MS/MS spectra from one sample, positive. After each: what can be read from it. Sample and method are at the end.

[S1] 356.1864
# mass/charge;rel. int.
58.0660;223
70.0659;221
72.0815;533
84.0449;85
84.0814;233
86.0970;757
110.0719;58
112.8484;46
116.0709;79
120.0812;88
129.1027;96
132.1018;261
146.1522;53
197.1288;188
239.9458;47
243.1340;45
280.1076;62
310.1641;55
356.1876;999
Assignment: Tentative composition C21H26NO4+. This scan alone may not settle the call. tR 145 s.
Annotated peaks: 58.0660 C3H8N+; 70.0659 C4H8N+; 72.0815 C4H10N+; 84.0449 C4H6NO+; 84.0814 C5H10N+; 86.0970 C5H12N+; 116.0709 C5H10NO2+; 120.0812 C8H10N+; 132.1018 C6H14NO2+; 356.1876 precursor
Structure candidates for C21H26NO4 [M]+, most likely first: COC1=CC23CC[N+](C)(C)C(Cc4cc(OC)c(OC)cc42)C3=CC1=O (in silico) (14%); COC1=CC23CC[N+](C)(C)C(Cc4ccc(OC)c(OC)c42)C3=CC1=O (4%); other (82%)

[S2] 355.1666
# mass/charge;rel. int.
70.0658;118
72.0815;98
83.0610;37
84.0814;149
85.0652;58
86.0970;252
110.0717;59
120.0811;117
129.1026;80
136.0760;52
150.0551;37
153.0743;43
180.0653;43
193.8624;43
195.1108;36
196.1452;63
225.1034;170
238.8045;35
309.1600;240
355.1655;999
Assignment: By mass alone: 136.0760 C8H10NO+, 129.1026 C6H13N2O+, 120.0811 C8H10N+, 110.0717 C5H8N3+, 86.0970 C5H12N+, 85.0652 C5H9O+, 84.0814 C5H10N+, 83.0610 C4H7N2+, 72.0815 C4H10N+, 70.0658 C4H8N+. Commonly read as 136.0760 (tyrosine immonium), 120.0811 (phenylalanine immonium), 110.0717 (histidine immonium), though other structures fit. No confident formula. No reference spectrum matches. tR 144 s.

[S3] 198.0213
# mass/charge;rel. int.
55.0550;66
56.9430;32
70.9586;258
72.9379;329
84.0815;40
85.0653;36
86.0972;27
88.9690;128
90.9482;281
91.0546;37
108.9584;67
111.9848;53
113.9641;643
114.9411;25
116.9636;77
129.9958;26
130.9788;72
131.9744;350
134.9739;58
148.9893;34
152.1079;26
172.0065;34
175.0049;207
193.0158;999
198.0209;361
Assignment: Reads as inorganic or metal-containing ion. tR 146 s.

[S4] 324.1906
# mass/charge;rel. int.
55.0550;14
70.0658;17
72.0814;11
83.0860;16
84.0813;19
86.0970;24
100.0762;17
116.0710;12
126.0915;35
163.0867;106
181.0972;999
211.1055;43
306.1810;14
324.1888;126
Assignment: Formula candidates: C16H26N3O4+, score 0.74. Top candidate: [M+H]+ of C16H25N3O4. If C16H26N3O4+: fragment formulas: 181.0972 C9H13N2O2+, 163.0867 C9H11N2O+. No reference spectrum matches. tR 148 s.

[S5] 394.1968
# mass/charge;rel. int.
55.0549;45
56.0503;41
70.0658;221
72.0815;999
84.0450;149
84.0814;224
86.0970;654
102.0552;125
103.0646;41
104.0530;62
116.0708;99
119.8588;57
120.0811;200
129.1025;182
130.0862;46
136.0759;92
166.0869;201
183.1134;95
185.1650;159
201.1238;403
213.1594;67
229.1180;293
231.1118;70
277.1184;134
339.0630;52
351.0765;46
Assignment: Tentatively Val-Glu-Phe, CC(C)C(N)C(=O)NC(CCC(=O)O)C(=O)NC(Cc1ccccc1)C(=O)O or a related isomer (C19H27N3O6, [M+H]+). tR 145 s.
Annotated peaks: 55.0549 C4H7+; 56.0503 C3H6N+; 70.0658 C4H8N+; 72.0815 C4H10N+; 84.0450 C4H6NO+; 84.0814 C5H10N+; 86.0970 C5H12N+; 102.0552 C4H8NO2+; 116.0708 C5H10NO2+; 120.0811 C8H10N+; 129.1025 C6H13N2O+; 130.0862 C6H12NO2+; 136.0759 C8H10NO+; 166.0869 C9H12NO2+; 183.1134 C9H15N2O2+; 185.1650 C10H21N2O+; 201.1238 C9H17N2O3+; 213.1594 C11H21N2O2+; 229.1180 C10H17N2O4+; 277.1184 C14H17N2O4+
Structure candidates for C19H27N3O6 [M+H]+, most likely first: Val-Glu-Phe, CC(C)C(N)C(=O)NC(CCC(=O)O)C(=O)NC(Cc1ccccc1)C(=O)O (69%); other (31%)

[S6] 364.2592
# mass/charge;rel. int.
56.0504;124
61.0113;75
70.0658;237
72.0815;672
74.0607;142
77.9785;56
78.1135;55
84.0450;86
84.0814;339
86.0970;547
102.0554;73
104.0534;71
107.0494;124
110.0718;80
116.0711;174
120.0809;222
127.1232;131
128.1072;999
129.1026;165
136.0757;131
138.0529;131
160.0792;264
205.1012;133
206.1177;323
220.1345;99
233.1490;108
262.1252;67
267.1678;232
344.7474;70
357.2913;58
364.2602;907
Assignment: Tentative composition C20H34N3O3+. tR 145 s.
Annotated peaks: 56.0504 C3H6N+; 70.0658 C4H8N+; 72.0815 C4H10N+; 74.0607 C3H8NO+; 84.0450 C4H6NO+; 84.0814 C5H10N+; 86.0970 C5H12N+; 102.0554 C4H8NO2+; 107.0494 C7H7O+; 110.0718 C5H8N3+; 116.0711 C5H10NO2+; 120.0809 C8H10N+; 127.1232 C7H15N2+; 128.1072 C7H14NO+; 129.1026 C6H13N2O+; 136.0757 C8H10NO+; 206.1177 C12H16NO2+; 220.1345 C13H18NO2+; 364.2602 precursor

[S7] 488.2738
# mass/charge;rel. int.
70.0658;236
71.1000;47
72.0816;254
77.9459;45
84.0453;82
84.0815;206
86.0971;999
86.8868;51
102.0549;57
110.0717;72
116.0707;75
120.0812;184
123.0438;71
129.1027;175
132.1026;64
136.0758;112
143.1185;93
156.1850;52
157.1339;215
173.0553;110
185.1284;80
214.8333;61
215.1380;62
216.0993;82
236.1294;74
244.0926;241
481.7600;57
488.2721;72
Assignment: Tentative composition C26H38N3O6+. This scan alone may not settle the call. tR 152 s.
Annotated peaks: 70.0658 C4H8N+; 72.0816 C4H10N+; 84.0453 C4H6NO+; 84.0815 C5H10N+; 86.0971 C5H12N+; 102.0549 C4H8NO2+; 110.0717 C5H8N3+; 116.0707 C5H10NO2+; 120.0812 C8H10N+; 123.0438 C7H7O2+; 129.1027 C6H13N2O+; 132.1026 C6H14NO2+; 136.0758 C8H10NO+; 143.1185 C7H15N2O+; 157.1339 C8H17N2O+; 173.0553 C6H9N2O4+; 185.1284 C9H17N2O2+; 236.1294 C13H18NO3+; 244.0926 C9H14N3O5+; 488.2721 precursor

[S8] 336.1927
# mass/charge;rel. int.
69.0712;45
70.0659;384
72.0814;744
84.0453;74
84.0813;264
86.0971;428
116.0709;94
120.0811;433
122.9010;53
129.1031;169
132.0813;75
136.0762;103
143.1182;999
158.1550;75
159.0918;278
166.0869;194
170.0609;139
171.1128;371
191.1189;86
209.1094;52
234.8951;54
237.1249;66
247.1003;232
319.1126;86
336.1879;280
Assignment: Tentatively Ala-Val-Phe, CC(N)C(=O)NC(C(=O)NC(Cc1ccccc1)C(=O)O)C(C)C or a related isomer (C17H25N3O4, [M+H]+). Likely class: Polypeptides. tR 144 s.
Annotated peaks: 70.0659 C4H8N+; 72.0814 C4H10N+; 84.0453 C4H6NO+; 84.0813 C5H10N+; 86.0971 C5H12N+; 116.0709 C5H10NO2+; 120.0811 C8H10N+; 129.1031 C6H13N2O+; 132.0813 C9H10N+; 136.0762 C8H10NO+; 143.1182 C7H15N2O+; 158.1550 C9H20NO+; 159.0918 C10H11N2+; 166.0869 C9H12NO2+; 170.0609 C11H8NO+; 171.1128 C8H15N2O2+; 191.1189 C11H15N2O+
Structure candidates for C17H25N3O4 [M+H]+, most likely first: Ala-Val-Phe, CC(N)C(=O)NC(C(=O)NC(Cc1ccccc1)C(=O)O)C(C)C (25%); Val-Ala-Phe, CC(NC(=O)C(N)C(C)C)C(=O)NC(Cc1ccccc1)C(=O)O (7%); other (68%)

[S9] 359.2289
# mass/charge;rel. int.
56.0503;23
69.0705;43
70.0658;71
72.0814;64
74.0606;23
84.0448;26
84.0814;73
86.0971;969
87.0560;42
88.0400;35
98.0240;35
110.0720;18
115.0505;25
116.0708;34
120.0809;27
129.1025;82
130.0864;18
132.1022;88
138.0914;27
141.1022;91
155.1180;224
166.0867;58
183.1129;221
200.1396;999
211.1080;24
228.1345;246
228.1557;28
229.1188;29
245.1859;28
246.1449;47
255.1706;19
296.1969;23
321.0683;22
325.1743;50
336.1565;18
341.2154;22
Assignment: Tentatively Asn-Leu-Ile, CCC(C)C(NC(=O)C(CC(C)C)NC(=O)C(N)CC(N)=O)C(=O)O or a related isomer (C16H30N4O5, [M+H]+). Likely class: Polypeptides. tR 147 s.
Annotated peaks: 69.0705 C5H9+; 70.0658 C4H8N+; 72.0814 C4H10N+; 84.0814 C5H10N+; 86.0971 C5H12N+; 87.0560 C3H7N2O+; 129.1025 C6H13N2O+; 132.1022 C6H14NO2+; 141.1022 C7H13N2O+; 155.1180 C8H15N2O+; 166.0867 C9H12NO2+; 183.1129 C9H15N2O2+; 200.1396 C9H18N3O2+; 228.1345 C10H18N3O3+; 246.1449 C10H20N3O4+

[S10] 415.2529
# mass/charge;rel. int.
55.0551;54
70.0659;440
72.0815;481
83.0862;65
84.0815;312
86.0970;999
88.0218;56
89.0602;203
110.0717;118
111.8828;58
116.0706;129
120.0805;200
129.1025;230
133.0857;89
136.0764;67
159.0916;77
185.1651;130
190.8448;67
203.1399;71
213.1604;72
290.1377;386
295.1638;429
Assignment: By mass alone: 159.0916 C10H11N2+, 136.0764 C8H10NO+, 129.1025 C6H13N2O+, 120.0805 C8H10N+, 116.0706 C5H10NO2+, 110.0717 C5H8N3+, 89.0602 C4H9O2+, 86.0970 C5H12N+, 84.0815 C5H10N+, 83.0862 C6H11+, 72.0815 C4H10N+, 70.0659 C4H8N+. Commonly read as 120.0805 (phenylalanine immonium), 89.0602 (polyethylene glycol unit), 86.0970 (leucine or isoleucine immonium), though other structures fit. No confident formula. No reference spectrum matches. tR 150 s.

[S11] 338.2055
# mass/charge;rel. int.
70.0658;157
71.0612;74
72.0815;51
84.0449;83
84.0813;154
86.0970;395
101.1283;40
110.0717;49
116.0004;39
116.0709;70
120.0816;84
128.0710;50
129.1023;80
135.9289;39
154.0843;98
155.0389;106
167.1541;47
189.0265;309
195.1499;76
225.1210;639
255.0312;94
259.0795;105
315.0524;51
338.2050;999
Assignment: By mass alone: 167.1541 C10H19N2+, 129.1023 C6H13N2O+, 128.0710 C6H10NO2+, 120.0816 C8H10N+, 116.0709 C5H10NO2+, 110.0717 C5H8N3+, 86.0970 C5H12N+, 84.0813 C5H10N+, 84.0449 C4H6NO+, 72.0815 C4H10N+, 71.0612 C3H7N2+, 70.0658 C4H8N+. Commonly read as 86.0970 (leucine or isoleucine immonium), 84.0813 (lysine or pipecolate immonium), 70.0658 (proline immonium), though other structures fit. No confident formula. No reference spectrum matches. tR 152 s.

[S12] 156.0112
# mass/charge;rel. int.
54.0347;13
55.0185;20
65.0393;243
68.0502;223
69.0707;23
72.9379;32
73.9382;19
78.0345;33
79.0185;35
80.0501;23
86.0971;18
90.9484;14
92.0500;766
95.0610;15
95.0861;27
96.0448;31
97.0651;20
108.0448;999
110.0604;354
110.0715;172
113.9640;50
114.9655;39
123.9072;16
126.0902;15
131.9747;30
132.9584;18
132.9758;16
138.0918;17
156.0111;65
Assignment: [M+H-H2O]+ of C6H7NO3S, probably Sulfanilic acid, Nc1ccc(S(=O)(=O)O)cc1. Likely class: Benzene and substituted derivatives. tR 143 s.
Annotated peaks: 65.0393 C5H5+ (loss of CHNO2S); 68.0502 C4H6N+ (loss of C2O2S); 92.0500 C6H6N+ (piece *c1ccc(N)cc1); 108.0448 C6H6NO+ (loss of OS); 113.9640 C3NO2S+ (loss of C3H6); 156.0111 precursor
Structure candidates for C6H7NO3S [M+H-H2O]+, most likely first: Sulfanilic acid, Nc1ccc(S(=O)(=O)O)cc1 (85%); other (15%)

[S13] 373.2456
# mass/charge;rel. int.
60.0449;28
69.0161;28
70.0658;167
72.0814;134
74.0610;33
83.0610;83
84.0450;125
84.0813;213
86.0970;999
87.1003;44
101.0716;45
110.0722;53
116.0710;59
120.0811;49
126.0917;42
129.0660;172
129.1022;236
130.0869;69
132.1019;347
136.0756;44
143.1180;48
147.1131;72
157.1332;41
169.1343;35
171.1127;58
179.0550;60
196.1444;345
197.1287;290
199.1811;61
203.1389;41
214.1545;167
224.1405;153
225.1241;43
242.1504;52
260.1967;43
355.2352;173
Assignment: Tentatively Gln-Leu-Ile, CCC(C)C(NC(=O)C(CC(C)C)NC(=O)C(N)CCC(N)=O)C(=O)O or a related isomer (C17H32N4O5, [M+H]+). tR 143 s.
Annotated peaks: 70.0658 C4H8N+; 72.0814 C4H10N+; 83.0610 C4H7N2+; 84.0450 C4H6NO+; 84.0813 C5H10N+; 86.0970 C5H12N+; 101.0716 C4H9N2O+; 110.0722 C5H8N3+; 116.0710 C5H10NO2+; 120.0811 C8H10N+; 126.0917 C7H12NO+; 129.0660 C5H9N2O2+; 129.1022 C6H13N2O+; 130.0869 C6H12NO2+; 132.1019 C6H14NO2+; 136.0756 C8H10NO+; 143.1180 C7H15N2O+; 147.1131 C6H15N2O2+; 157.1332 C8H17N2O+; 171.1127 C8H15N2O2+; 196.1444 C10H18N3O+; 197.1287 C10H17N2O2+; 199.1811 C11H23N2O+; 203.1389 C9H19N2O3+; 214.1545 C10H20N3O2+; 224.1405 C11H18N3O2+; 225.1241 C11H17N2O3+; 242.1504 C11H20N3O3+; 260.1967 C12H26N3O3+; 355.2352 C17H31N4O4+ (loss of H2O)
Structure candidates for C17H32N4O5 [M+H]+, most likely first: Gln-Ile-Leu, CCC(C)C(NC(=O)C(N)CCC(N)=O)C(=O)NC(CC(C)C)C(=O)O (8%); Gln-Leu-Ile, CCC(C)C(NC(=O)C(CC(C)C)NC(=O)C(N)CCC(N)=O)C(=O)O (5%); Gln-Leu-Leu, CC(C)CC(NC(=O)C(CC(C)C)NC(=O)C(N)CCC(N)=O)C(=O)O (5%); other (82%)

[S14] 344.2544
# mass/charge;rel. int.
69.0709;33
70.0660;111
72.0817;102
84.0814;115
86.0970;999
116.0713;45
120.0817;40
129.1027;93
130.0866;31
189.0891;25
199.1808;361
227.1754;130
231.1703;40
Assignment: Tentatively Leu-Ile-Val, CCC(C)C(NC(=O)C(N)CC(C)C)C(=O)NC(C(=O)O)C(C)C or a related isomer (C17H33N3O4, [M+H]+). tR 151 s.
Annotated peaks: 70.0660 C4H8N+; 72.0817 C4H10N+; 84.0814 C5H10N+; 86.0970 C5H12N+; 116.0713 C5H10NO2+; 120.0817 C8H10N+; 129.1027 C6H13N2O+; 199.1808 C11H23N2O+; 227.1754 C12H23N2O2+; 231.1703 C11H23N2O3+
Structure candidates for C17H33N3O4 [M+H]+, most likely first: Ile-Ile-Val, CCC(C)C(N)C(=O)NC(C(=O)NC(C(=O)O)C(C)C)C(C)CC (18%); Leu-Ile-Val, CCC(C)C(NC(=O)C(N)CC(C)C)C(=O)NC(C(=O)O)C(C)C (7%); Ile-Leu-Val, CCC(C)C(N)C(=O)NC(CC(C)C)C(=O)NC(C(=O)O)C(C)C (7%); Leu-Leu-Val, CC(C)CC(N)C(=O)NC(CC(C)C)C(=O)NC(C(=O)O)C(C)C (5%); other (63%)

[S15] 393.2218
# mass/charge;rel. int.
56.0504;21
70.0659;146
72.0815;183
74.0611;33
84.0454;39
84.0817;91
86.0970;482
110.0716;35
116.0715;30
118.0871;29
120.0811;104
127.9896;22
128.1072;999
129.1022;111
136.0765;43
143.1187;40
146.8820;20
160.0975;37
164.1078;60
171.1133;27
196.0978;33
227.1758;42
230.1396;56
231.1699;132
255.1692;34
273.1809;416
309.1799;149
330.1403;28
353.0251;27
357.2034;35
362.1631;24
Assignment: Ion C17H33N2O8+, likely [M+H]+ of C17H32N2O8; structure open. tR 149 s.
Annotated peaks: 70.0659 C4H8N+; 72.0815 C4H10N+; 84.0817 C5H10N+; 86.0970 C5H12N+; 120.0811 C8H10N+; 128.1072 C7H14NO+; 129.1022 C6H13N2O+; 136.0765 C8H10NO+; 143.1187 C7H15N2O+; 164.1078 C10H14NO+; 227.1758 C12H23N2O2+; 230.1396 C11H20NO4+; 231.1699 C11H23N2O3+; 273.1809 C13H25N2O4+

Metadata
Organism or sample type: Homo sapiens
MS platform: Q Exactive
Method: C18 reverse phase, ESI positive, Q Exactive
Treatment: anti-inflammatory diet
Clinical group: rheumatoid arthritis
Extract: methanol-water (1:1)
Time: visit T3
Material: feces
Title: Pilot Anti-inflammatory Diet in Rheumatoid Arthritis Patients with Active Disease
